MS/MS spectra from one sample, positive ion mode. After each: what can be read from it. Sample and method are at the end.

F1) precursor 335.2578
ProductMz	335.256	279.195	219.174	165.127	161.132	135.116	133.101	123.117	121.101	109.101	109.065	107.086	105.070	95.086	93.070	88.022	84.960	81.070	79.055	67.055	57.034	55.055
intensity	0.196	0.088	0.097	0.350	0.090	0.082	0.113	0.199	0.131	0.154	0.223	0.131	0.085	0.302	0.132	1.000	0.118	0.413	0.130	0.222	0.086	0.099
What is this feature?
The ion is C21H35O3+. RT 1560 s.
Annotated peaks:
  335.256 C21H35O3+ precursor
  279.195 C17H27O3+ loss of C4H8
  219.174 C15H23O+
  165.127 C11H17O+
  161.132 C12H17+
  135.116 C10H15+
  133.101 C10H13+
  123.117 C9H15+
  121.101 C9H13+
  109.101 C8H13+
  109.065 C7H9O+
  107.086 C8H11+
  105.070 C8H9+
  95.086 C7H11+
  93.070 C7H9+
  81.070 C6H9+
  79.055 C6H7+
  67.055 C5H7+
  57.034 C3H5O+
  55.055 C4H7+

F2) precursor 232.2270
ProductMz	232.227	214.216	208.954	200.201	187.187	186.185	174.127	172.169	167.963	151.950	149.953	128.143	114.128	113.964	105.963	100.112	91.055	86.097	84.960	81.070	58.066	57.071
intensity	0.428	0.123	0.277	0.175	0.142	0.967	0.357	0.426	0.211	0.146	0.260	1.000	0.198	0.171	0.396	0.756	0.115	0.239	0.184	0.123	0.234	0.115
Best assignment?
Best ion formula, uncertain: C13H30NO2+. RT 1558 s.
Annotated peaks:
  232.227 C13H30NO2+ precursor
  214.216 C13H28NO+ loss of H2O
  200.201 C12H26NO+ loss of CH4O
  186.185 C11H24NO+ loss of C2H6O
  172.169 C10H22NO+ loss of C3H8O
  128.143 C8H18N+
  114.128 C7H16N+
  100.112 C6H14N+
  86.097 C5H12N+
  81.070 C6H9+
  58.066 C3H8N+
  57.071 C4H9+

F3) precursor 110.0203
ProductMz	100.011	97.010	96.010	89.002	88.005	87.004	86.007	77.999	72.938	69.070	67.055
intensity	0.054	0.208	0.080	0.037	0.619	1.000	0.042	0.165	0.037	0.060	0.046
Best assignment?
Likely magnesium adduct ion: MgC2H4N3O+. RT 1563 s.

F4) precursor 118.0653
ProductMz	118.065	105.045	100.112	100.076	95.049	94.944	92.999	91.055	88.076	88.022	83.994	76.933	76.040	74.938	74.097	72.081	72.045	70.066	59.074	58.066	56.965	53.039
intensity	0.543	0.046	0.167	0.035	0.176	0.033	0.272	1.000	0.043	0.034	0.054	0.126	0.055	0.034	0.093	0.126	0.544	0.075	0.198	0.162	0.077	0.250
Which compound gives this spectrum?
The ion is C8H8N+. RT 1561 s.

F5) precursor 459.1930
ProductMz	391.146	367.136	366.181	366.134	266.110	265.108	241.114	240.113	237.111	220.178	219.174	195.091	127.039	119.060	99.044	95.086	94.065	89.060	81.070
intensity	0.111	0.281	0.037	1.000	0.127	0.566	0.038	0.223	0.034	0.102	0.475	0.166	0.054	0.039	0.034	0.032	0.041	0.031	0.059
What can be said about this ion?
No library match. Formula: undetermined. By mass alone: 127.039 C6H7O3+, 81.070 C6H9+. RT 1559 s.

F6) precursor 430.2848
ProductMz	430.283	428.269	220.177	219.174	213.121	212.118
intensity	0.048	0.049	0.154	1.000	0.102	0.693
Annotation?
Best ion formula, uncertain: C28H36N3O+. RT 1561 s.
Annotated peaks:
  430.283 C28H36N3O+ precursor
  219.174 C15H23O+
  212.118 C13H14N3+
Possible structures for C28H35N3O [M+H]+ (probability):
  CC(C)(C)c1cc(CNC(=Nc2ccccc2)Nc2ccccc2)cc(C(C)(C)C)c1O (in silico), p=0.13
  other, p=0.87

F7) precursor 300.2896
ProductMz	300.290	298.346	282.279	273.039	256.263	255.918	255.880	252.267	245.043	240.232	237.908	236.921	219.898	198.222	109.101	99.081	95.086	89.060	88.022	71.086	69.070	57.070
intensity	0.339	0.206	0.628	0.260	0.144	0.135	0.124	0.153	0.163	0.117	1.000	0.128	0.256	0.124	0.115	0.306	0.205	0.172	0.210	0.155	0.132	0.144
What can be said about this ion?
The ion is C18H38NO2+. RT 1558 s.

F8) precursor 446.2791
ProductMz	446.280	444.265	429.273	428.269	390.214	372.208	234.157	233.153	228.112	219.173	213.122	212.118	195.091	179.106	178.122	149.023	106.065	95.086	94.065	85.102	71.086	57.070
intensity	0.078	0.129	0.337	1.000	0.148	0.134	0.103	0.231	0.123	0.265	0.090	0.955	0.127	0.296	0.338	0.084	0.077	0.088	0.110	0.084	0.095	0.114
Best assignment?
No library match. Formula: undetermined. Precursor loses H2O to 428.269. By mass alone: 106.065 C7H8N+, 95.086 C7H11+, 94.065 C6H8N+, 85.102 C6H13+, 71.086 C5H11+, 57.070 C4H9+. RT 1561 s.

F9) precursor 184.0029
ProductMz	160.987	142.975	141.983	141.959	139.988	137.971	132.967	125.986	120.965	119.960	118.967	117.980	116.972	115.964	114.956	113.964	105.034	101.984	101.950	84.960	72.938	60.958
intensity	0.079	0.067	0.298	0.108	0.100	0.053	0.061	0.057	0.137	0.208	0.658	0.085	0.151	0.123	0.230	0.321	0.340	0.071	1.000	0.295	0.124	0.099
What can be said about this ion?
Reads as inorganic or metal-containing ion. RT 1563 s.

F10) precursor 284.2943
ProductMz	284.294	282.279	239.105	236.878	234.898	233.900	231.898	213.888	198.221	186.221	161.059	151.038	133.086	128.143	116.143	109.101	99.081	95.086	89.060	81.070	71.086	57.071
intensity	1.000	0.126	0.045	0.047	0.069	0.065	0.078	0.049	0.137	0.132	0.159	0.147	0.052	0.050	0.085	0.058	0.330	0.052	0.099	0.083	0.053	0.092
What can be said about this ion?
Ion C18H38NO+, likely [M+H]+ of C18H37NO; structure open. RT 1561 s.
Annotated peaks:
  284.294 C18H38NO+ precursor
  198.221 C13H28N+ loss of C5H10O
  186.221 C12H28N+ loss of C6H10O
  128.143 C8H18N+
  116.143 C7H18N+
  109.101 C8H13+
  99.081 C6H11O+
  95.086 C7H11+
  81.070 C6H9+
  71.086 C5H11+
  57.071 C4H9+

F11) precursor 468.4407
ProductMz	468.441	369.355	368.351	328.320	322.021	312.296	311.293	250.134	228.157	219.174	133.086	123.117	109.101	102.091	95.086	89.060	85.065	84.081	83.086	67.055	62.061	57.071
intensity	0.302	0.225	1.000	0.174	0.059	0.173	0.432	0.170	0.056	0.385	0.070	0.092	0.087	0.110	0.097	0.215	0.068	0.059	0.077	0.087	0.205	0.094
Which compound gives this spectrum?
Ion C29H58NO3+, likely [M+H]+ of C29H57NO3; structure open. RT 1560 s.

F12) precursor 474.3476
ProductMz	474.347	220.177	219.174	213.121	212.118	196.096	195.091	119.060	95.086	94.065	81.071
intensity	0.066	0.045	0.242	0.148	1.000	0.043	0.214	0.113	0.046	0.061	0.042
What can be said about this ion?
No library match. Formula: undetermined. By mass alone: 119.060 C7H7N2+, 94.065 C6H8N+. RT 1563 s.

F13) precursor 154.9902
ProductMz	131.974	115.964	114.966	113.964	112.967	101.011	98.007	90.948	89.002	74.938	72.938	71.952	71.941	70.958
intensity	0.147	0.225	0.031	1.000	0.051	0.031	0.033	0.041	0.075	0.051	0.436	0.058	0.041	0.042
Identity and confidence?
Reads as inorganic or metal-containing ion. RT 1563 s.

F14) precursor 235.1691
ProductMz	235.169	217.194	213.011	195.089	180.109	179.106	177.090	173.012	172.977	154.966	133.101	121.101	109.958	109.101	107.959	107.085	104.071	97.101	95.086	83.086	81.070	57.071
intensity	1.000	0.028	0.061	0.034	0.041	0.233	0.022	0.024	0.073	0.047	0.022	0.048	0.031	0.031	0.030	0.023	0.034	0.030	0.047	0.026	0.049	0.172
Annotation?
Ion C15H23O2+, likely [M+H]+ of C15H22O2; structure open. RT 1558 s.
Annotated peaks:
  235.169 C15H23O2+ precursor
  179.106 C11H15O2+ loss of C4H8
  133.101 C10H13+
  121.101 C9H13+
  109.101 C8H13+
  107.085 C8H11+
  97.101 C7H13+
  95.086 C7H11+
  83.086 C6H11+
  81.070 C6H9+
  57.071 C4H9+
Possible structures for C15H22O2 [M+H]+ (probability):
  Petasol, C=C(C)C1CC2(C)C(=CC1=O)CCC(O)C2C, p=0.41
  3,5-Ditert-butyl-4-hydroxybenzaldehyde, CC(C)(C)c1cc(C=O)cc(C(C)(C)C)c1O, p=0.06
  other, p=0.53

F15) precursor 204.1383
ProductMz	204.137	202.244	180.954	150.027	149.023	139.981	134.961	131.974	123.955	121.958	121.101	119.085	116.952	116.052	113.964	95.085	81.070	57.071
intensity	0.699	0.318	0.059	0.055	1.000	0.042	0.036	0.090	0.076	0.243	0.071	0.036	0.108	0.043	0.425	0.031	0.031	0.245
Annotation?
Best ion formula, uncertain: C13H18NO+. Some main peaks are unassigned, so the spectrum may be mixed. RT 1559 s.

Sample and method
Organism or sample type: Nelumbo nucifera
MS platform: Q Exactive
Study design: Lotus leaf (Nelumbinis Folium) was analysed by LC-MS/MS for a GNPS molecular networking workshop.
Method: Q Exactive
Material: leaf
Data set: Workshop molecular network
